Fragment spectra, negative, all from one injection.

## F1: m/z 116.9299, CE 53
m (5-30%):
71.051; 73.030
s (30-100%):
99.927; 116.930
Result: Likely inorganic or metal-containing ion. A better scan would help confirm this. Estimated probability 0.78. The spectrum may be mixed. RT = 1234 s

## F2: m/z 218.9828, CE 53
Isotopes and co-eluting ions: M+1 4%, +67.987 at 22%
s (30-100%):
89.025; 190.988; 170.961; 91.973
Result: Likely inorganic or metal-containing ion. Estimated probability 0.80. RT = 1237 s

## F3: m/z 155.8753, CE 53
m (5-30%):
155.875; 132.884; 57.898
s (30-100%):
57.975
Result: Likely inorganic or metal-containing ion. A better scan would help confirm this. Estimated probability 0.78. RT = 1240 s

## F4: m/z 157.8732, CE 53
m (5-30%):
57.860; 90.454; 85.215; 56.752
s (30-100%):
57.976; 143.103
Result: Likely inorganic or metal-containing ion. A better scan would help confirm this. Estimated probability 0.78. RT = 1244 s

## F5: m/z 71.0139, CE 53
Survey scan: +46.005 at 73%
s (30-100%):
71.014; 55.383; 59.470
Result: Ion formula probably C3H3O2-. Another ion of the same compound would help confirm this. Some main peaks are unassigned, so the spectrum may be mixed. RT = 1247 s

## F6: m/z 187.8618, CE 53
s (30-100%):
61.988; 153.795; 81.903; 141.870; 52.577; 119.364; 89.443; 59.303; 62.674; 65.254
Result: Likely inorganic or metal-containing ion. A better scan would help confirm this. Estimated probability 0.78. RT = 1250 s

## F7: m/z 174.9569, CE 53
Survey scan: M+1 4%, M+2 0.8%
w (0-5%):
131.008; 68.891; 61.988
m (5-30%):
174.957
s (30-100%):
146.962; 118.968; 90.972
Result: Reads as calcium adduct ion (CaC3H3O6-). Estimated probability 0.89. RT = 1253 s

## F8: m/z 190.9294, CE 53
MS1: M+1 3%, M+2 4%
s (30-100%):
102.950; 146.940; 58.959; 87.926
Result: Likely inorganic or metal-containing ion. Estimated probability 0.80. RT = 1253 s

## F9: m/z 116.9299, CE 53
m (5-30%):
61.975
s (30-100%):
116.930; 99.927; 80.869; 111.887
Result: Likely inorganic or metal-containing ion. Estimated probability 0.65. The spectrum may be mixed. RT = 1257 s

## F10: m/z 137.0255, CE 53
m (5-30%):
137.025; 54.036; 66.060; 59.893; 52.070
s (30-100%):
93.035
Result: Mass differences fit CO2 to 93.035. Formula: undetermined. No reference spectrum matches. The spectrum may be mixed. RT = 1257 s

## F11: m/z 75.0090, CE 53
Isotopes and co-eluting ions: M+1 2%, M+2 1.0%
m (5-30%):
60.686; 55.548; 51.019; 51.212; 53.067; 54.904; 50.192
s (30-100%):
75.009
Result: Ion formula probably C2H3O3-. A better scan would help confirm this. RT = 1260 s

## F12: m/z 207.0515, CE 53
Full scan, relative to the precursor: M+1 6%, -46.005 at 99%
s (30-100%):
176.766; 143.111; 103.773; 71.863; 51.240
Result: Ion formula probably C8H7N4O3-. Another ion of the same compound would help confirm this. Some main peaks are unassigned, so the spectrum may be mixed. RT = 1264 s

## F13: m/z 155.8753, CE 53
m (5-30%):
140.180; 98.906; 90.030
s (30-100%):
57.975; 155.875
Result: Likely inorganic or metal-containing ion. Estimated probability 0.65. RT = 1264 s

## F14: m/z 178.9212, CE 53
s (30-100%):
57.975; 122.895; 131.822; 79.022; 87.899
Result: Likely inorganic or metal-containing ion. Estimated probability 0.65. The spectrum may be mixed. RT = 1264 s

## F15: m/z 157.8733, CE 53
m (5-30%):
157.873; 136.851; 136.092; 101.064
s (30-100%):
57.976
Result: Likely inorganic or metal-containing ion. Estimated probability 0.65. RT = 1267 s

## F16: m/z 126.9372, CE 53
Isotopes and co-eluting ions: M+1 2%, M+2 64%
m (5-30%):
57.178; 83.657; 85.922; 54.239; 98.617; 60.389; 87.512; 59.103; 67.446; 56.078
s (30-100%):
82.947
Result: Likely inorganic or metal-containing ion. A better scan would help confirm this. Estimated probability 0.78. RT = 1270 s

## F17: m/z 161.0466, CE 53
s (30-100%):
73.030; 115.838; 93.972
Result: Ion formula probably C7H5N4O-. A better scan would help confirm this. The spectrum may be mixed. RT = 1270 s

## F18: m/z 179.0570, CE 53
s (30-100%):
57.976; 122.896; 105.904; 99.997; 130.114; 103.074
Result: Ion formula probably C7H7N4O2-. Another ion of the same compound would help confirm this. Some main peaks are unassigned, so the spectrum may be mixed. The spectrum may be mixed. RT = 1270 s

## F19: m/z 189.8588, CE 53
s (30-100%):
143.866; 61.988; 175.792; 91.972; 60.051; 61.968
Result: Likely inorganic or metal-containing ion. Estimated probability 0.65. RT = 1270 s

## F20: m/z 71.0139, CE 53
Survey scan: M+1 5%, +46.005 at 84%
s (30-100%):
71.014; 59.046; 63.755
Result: Ion formula probably C3H3O2-. Another ion of the same compound would help confirm this. RT = 1271 s

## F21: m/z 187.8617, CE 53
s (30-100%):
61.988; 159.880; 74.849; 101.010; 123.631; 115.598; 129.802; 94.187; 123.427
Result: Likely inorganic or metal-containing ion. A better scan would help confirm this. Estimated probability 0.78. RT = 1274 s

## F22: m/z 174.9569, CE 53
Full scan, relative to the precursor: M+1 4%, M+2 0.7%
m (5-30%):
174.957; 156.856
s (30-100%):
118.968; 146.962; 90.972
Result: Reads as calcium adduct ion (CaC3H3O6-). Estimated probability 0.89. RT = 1277 s

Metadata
Organism or sample type: Rattus norvegicus
Acquired on: Thermo Q Exactive Orbitrap
Material: serum
Health: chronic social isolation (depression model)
Time: 3 weeks treatment
Treatment: vehicle (saline)
Run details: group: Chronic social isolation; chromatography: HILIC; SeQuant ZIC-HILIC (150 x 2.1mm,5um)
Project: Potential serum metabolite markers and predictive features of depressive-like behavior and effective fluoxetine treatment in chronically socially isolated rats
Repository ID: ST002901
